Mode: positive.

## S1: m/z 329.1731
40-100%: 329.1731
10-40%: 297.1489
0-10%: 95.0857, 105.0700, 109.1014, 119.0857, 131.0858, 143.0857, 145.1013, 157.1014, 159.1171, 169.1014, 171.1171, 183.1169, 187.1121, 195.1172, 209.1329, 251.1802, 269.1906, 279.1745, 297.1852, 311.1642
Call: Best ion formula, uncertain: C18H26NaO4+. RT = 588 s

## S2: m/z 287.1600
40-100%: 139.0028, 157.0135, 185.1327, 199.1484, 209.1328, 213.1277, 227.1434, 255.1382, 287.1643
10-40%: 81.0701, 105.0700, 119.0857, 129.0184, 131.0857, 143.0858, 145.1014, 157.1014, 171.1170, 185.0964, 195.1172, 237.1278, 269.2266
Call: Small ions: 157.0135 C6H5O5+, 129.0184 C5H5O4+, 119.0857 C9H11+, 105.0700 C8H9+, 81.0701 C6H9+. RT = 589 s

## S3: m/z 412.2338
40-100%: 115.0756 [C6H11O2+], 197.1328 [C15H17+], 225.1279 [C16H17O+], 243.1384, 271.1332
10-40%: 163.0757 [C10H11O2+], 183.1172 [C14H15+], 185.1328 [C14H17+], 189.0913 [C12H13O2+], 215.1436 [C15H19O+], 227.1434, 253.1227, 257.1539, 275.1644 [C17H23O3+], 285.1490 [C18H21O3+], 303.1593 [C18H23O4+], 335.1856 [C19H27O5+]
0-10%: 131.0858, 145.1014, 199.1485 [C15H19+], 207.1175 [C16H15+], 209.1328 [C16H17+]
Call: Ion C21H34NO7+, likely [M+NH4]+ of C21H30O7; structure open. Estimated probability 0.98. RT = 593 s

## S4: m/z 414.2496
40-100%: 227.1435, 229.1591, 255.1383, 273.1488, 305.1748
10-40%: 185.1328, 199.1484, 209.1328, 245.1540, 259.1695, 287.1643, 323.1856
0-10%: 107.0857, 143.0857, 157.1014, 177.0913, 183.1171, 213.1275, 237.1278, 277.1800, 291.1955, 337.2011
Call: Ion C21H36NO7+, likely [M+NH4]+ of C21H32O7; structure open. Some main peaks are unassigned, so the spectrum may be mixed. RT = 594 s

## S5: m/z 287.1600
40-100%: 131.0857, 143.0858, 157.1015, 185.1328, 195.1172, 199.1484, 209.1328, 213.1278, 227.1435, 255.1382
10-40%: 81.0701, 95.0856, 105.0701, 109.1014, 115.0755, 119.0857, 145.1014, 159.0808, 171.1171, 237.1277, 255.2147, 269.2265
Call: Small ions: 119.0857 C9H11+, 115.0755 C6H11O2+, 109.1014 C8H13+, 105.0701 C8H9+, 95.0856 C7H11+, 81.0701 C6H9+. RT = 596 s

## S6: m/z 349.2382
40-100%: 109.1014 [C8H13+], 131.0857, 133.1013 [C10H13+], 177.0913 [C11H13O2+], 243.1383, 253.1953 [C19H25+], 271.2058 [C19H27O+], 299.2005 [C20H27O2+], 317.2114 [C20H29O3+]
10-40%: 105.0700 [C8H9+], 119.0857 [C9H11+], 123.1170 [C9H15+], 143.0858 [C11H11+], 145.1014, 157.1014 [C12H13+], 159.1171 [C12H15+], 189.0913 [C12H13O2+], 197.1327, 215.1435 [C15H19O+], 243.2108 [C18H27+], 261.1488 [C16H21O3+], 281.1901 [C20H25O+]
Call: Ion C21H33O4+, likely [M+H]+ of C21H32O4; structure open. Estimated probability 0.83. RT = 597 s

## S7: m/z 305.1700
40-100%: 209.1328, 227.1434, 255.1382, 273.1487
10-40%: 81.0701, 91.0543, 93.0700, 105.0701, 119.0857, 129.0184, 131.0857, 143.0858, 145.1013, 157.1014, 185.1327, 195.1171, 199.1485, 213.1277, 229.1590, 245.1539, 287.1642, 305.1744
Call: Small ions: 157.1014 C12H13+, 143.0858 C11H11+, 129.0184 C5H5O4+, 119.0857 C9H11+, 105.0701 C8H9+, 93.0700 C7H9+, 91.0543 C7H7+, 81.0701 C6H9+. RT = 600 s

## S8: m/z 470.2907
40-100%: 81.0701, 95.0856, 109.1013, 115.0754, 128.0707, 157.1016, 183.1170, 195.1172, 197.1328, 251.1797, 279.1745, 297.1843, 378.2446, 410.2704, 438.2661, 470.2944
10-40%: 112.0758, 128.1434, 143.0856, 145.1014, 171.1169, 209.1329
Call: Precursor loses C2H4O2 to 410.2704. Small ions: 171.1169 C13H15+, 157.1016 C12H13+, 143.0856 C11H11+, 128.1434 C8H18N+, 128.0707 C6H10NO2+, 115.0754 C6H11O2+, 112.0758 C6H10NO+, 109.1013 C8H13+, 95.0856 C7H11+, 81.0701 C6H9+. RT = 630 s

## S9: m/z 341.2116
40-100%: 115.0391 [C5H7O3+], 133.1013 [C10H13+], 137.0598 [C8H9O2+], 155.0856 [C12H11+], 165.0551 [C9H9O3+], 193.1223 [C12H17O2+], 197.1327 [C15H17+], 211.1487 [C16H19+], 221.1171 [C13H17O3+], 253.1431, 253.1951 [C19H25+], 281.1884, 281.2115, 309.2065
10-40%: 119.0857 [C9H11+], 121.1013 [C9H13+], 143.0857 [C11H11+], 157.1014 [C12H13+], 169.1011 [C13H13+], 179.1066 [C11H15O2+], 183.1171 [C14H15+], 213.1277 [C15H17O+]
Call: Best ion formula, uncertain: C22H29O3+. Estimated probability 0.78. RT = 634 s

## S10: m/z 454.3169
40-100%: 171.0804 [C12H11O+], 197.1324 [C15H17+], 225.1275 [C16H17O+], 253.1949, 281.1897, 313.2156, 373.2374 [C23H33O4+]
10-40%: 89.0597, 105.0698 [C8H9+], 109.1012 [C8H13+], 119.0855 [C9H11+], 143.0855 [C11H11+], 155.0855 [C12H11+], 157.1012 [C12H13+], 159.1168 [C12H15+], 169.1011 [C13H13+], 171.1167 [C13H15+], 183.1168 [C14H15+], 211.1479 [C16H19+], 227.1430 [C16H19O+], 239.1431 [C17H19O+], 341.2112 [C22H29O3+]
Call: Ion C25H44NO6+, likely [M+NH4]+ of C25H40O6; structure open. Estimated probability 0.96. RT = 637 s.
Ranked candidates for C25H40O6 [M+NH4]+: COC1CC2(OC)OC(OC)C3C(OC(C)=O)CC(C(C)=CCC=C(C)C)C3C2C1C, p=0.12; none of these, p=0.88

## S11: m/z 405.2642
40-100%: 85.0649 [C5H9O+], 109.1013 [C8H13+], 133.1013 [C10H13+], 143.0857 [C11H11+], 145.1013, 157.1013 [C12H13+], 171.1171 [C13H15+], 183.1170 [C14H15+], 197.1327 [C15H17+], 225.1278, 253.1951 [C19H25+], 281.1899, 313.2157 [C21H29O2+]
10-40%: 81.0701 [C6H9+], 105.0700 [C8H9+], 119.0856 [C9H11+], 155.0856 [C12H11+], 159.1171 [C12H15+], 169.1013 [C13H13+], 171.0807 [C12H11O+], 211.1484 [C16H19+], 345.2433 [C22H33O3+]
Call: Ion formula C24H37O5+; adduct and structure open. Estimated probability 0.99. RT = 638 s

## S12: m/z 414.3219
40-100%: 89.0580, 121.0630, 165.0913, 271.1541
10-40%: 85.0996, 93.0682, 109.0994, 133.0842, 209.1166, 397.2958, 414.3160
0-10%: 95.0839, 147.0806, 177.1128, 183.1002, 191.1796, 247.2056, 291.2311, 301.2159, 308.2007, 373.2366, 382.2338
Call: Ion formula C23H44NO5+; adduct and structure open. A better scan would help confirm this. RT = 647 s

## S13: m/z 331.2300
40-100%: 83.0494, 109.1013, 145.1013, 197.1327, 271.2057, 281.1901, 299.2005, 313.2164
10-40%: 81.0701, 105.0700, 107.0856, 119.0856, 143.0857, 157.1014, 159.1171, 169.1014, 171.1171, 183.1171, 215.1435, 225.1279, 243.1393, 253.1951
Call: Probably not a sample metabolite as such: calcium adduct ion, CaC18H33N3+. Estimated probability 0.51. RT = 651 s

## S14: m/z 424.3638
40-100%: 89.0598, 133.0860
10-40%: 85.1014 [C6H13+], 177.1123, 239.1491 [C10H23O6+], 407.3372 [C22H47O6+]
0-10%: 97.1013, 99.1169, 111.1169, 151.0966 [C6H15O4+], 195.1228, 257.2477, 301.2735
Call: Likely Laureth-5, CCCCCCCCCCCCOCCOCCOCCOCCOCCO or a close isomer (C22H46O6, [M+NH4]+). Likely class: Organooxygen compounds. Estimated probability 0.82. RT = 653 s.
Ranked candidates for C22H46O6 [M+NH4]+: Laureth-5, CCCCCCCCCCCCOCCOCCOCCOCCOCCO, p=0.82; none of these, p=0.18

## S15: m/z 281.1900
40-100%: 281.1905 [C20H25O+ precursor]
10-40%: 95.0856 [C7H11+], 109.1013 [C8H13+], 157.1014 [C12H13+], 169.1013 [C13H13+], 183.1170 [C14H15+], 197.1326 [C15H17+], 199.0904, 221.1329 [C17H17+], 225.1277 [C16H17O+], 239.1433 [C17H19O+], 253.1952 [C19H25+], 263.1796 [C20H23+]
0-10%: 81.0701 [C6H9+], 107.0856 [C8H11+], 131.0856, 145.1013, 155.0856 [C12H11+], 173.0963 [C12H13O+], 195.1170 [C15H15+], 207.1172 [C16H15+], 264.2406
Call: Ion formula C20H25O+; adduct and structure open. Estimated probability 1.00. RT = 655 s

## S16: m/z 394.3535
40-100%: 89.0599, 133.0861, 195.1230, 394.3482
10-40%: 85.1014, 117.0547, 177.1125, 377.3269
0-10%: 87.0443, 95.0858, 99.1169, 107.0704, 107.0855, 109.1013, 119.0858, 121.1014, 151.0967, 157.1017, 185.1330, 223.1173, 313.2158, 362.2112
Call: Precursor loses NH3 to 377.3269. Small ions: 151.0967 C6H15O4+, 133.0861 C6H13O3+, 117.0547 C5H9O3+, 107.0704 C4H11O3+, 89.0599 C4H9O2+, 85.1014 C6H13+. RT = 657 s

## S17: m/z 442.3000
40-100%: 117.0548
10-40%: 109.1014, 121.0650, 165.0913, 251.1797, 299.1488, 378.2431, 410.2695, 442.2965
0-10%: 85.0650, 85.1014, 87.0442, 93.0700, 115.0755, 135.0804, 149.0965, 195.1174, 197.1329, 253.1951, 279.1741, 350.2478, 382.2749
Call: Small ions: 165.0913 C10H13O2+, 121.0650 C8H9O+, 117.0548 C5H9O3+, 115.0755 C6H11O2+, 109.1014 C8H13+, 87.0442 C4H7O2+, 85.1014 C6H13+, 85.0650 C5H9O+. RT = 661 s

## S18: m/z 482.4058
40-100%: 89.0598, 133.0860, 283.1752 [C12H27O7+]
10-40%: 131.0857, 177.1123, 227.2004 [C14H27O2+], 412.2859
0-10%: 81.0701, 85.1013 [C6H13+], 95.0857, 107.0855, 109.1013 [C8H13+], 119.0856, 145.1011, 159.1173 [C12H15+], 171.1175, 195.1224 [C8H19O5+], 239.1494 [C10H23O6+], 336.2691, 380.2597, 447.3449, 465.3796 [C25H53O7+]
Call: Ion C25H56NO7+, likely [M+NH4]+ of C25H52O7; structure open. Estimated probability 0.80. RT = 663 s.
Ranked candidates for C25H52O7 [M+NH4]+: CCCCCCCCCCCCCOCCOCCOCCOCCOCCOCCO, p=0.13; CCCCCCCCCCCC(C)OCCOCCOCCOCCOCCOCCO (in silico), p=0.07; none of these, p=0.80

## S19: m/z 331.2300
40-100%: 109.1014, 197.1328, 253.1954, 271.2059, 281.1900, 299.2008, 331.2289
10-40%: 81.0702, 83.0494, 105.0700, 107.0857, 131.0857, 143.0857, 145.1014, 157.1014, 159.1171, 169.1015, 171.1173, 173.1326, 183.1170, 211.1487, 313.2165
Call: Probably not a sample metabolite as such: calcium adduct ion, CaC18H33N3+. Estimated probability 0.51. RT = 665 s

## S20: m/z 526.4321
40-100%: 89.0599, 133.0860, 227.2009 [C14H27O2+]
10-40%: 81.0700 [C6H9+], 85.1014 [C6H13+], 107.0857 [C8H11+], 109.1014 [C8H13+], 177.1122, 327.2013 [C14H31O8+], 447.3508, 509.4038 [C27H57O8+]
0-10%: 87.0441 [C4H7O2+], 95.0858 [C7H11+], 97.1010 [C7H13+], 115.0759 [C6H11O2+], 119.0857 [C9H11+], 123.1170 [C9H15+], 131.0860, 145.1013, 151.1118 [C10H15O+], 161.1328 [C12H17+], 259.1700 [C17H23O2+]
Call: Ion C27H60NO8+, likely [M+NH4]+ of C27H56O8; structure open. Likely class: Organooxygen compounds. Estimated probability 0.90. RT = 667 s.
Ranked candidates for C27H56O8 [M+NH4]+: CCCCCCCCCCCCCOCCOCCOCCOCCOCCOCCOCCO, p=0.45; CC(C)CCCCCCCCCCOCCOCCOCCOCCOCCOCCOCCO, p=0.06; none of these, p=0.49

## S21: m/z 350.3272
40-100%: 89.0598, 151.0966 [C6H15O4+]
10-40%: 85.1013 [C6H13+], 133.0860, 333.3001 [C19H41O4+]
0-10%: 97.1013, 107.0704 [C4H11O3+]
Call: [M+NH4]+ of C19H40O4; a weak lead is 2-[2-(2-tridecoxyethoxy)ethoxy]ethanol, CCCCCCCCCCCCCOCCOCCOCCO or something close to it. Likely class: Organooxygen compounds. Estimated probability 0.58. RT = 667 s.
Ranked candidates for C19H40O4 [M+NH4]+: 2-[2-(2-tridecoxyethoxy)ethoxy]ethanol, CCCCCCCCCCCCCOCCOCCOCCO, p=0.58; none of these, p=0.42

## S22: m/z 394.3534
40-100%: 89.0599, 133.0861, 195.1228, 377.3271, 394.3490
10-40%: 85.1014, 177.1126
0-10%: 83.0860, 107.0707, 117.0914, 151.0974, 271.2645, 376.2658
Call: Precursor loses NH3 to 377.3271. Small ions: 133.0861 C6H13O3+, 107.0707 C4H11O3+, 89.0599 C4H9O2+, 85.1014 C6H13+. RT = 669 s

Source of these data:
Source given for the study: environmental samples
MS platform: Q Exactive
Material: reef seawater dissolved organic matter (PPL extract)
Extract: solid-phase extraction (PPL)
Setting: coral reef, Moorea
Dataset: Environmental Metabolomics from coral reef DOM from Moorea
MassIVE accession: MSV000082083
